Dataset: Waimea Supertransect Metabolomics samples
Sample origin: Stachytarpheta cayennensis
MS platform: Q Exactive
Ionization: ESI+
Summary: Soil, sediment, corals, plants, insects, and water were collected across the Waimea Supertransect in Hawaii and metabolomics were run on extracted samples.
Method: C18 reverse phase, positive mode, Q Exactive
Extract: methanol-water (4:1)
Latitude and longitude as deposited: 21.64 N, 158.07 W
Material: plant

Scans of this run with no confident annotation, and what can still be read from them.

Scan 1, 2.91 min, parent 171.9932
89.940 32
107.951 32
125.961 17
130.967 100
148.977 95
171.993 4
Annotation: Likely inorganic or metal-containing ion. (p = 0.80)

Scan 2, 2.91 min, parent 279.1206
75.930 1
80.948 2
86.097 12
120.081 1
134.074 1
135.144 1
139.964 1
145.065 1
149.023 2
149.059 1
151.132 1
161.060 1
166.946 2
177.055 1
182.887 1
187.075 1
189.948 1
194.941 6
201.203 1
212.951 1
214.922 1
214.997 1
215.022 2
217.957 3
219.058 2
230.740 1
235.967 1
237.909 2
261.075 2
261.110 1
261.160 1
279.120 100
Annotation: By mass alone: 120.081 C8H10N+, 86.097 C5H12N+.

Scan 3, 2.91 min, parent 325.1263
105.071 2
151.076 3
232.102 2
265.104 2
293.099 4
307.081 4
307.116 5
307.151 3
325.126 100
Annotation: Best ion formula, uncertain: C14H22NaO7+. (p = 0.74).
Assigned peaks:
- m/z 325.126 C14H22NaO7+ (precursor)
- m/z 307.116 C14H20NaO6+ (loss of H2O)
- m/z 293.099 C13H18NaO6+ (loss of CH4O)
- m/z 265.104 C12H18NaO5+ (loss of C2H4O2)
- m/z 151.076 C9H11O2+ (loss of C5H11NaO5)
- m/z 105.071 C8H9+
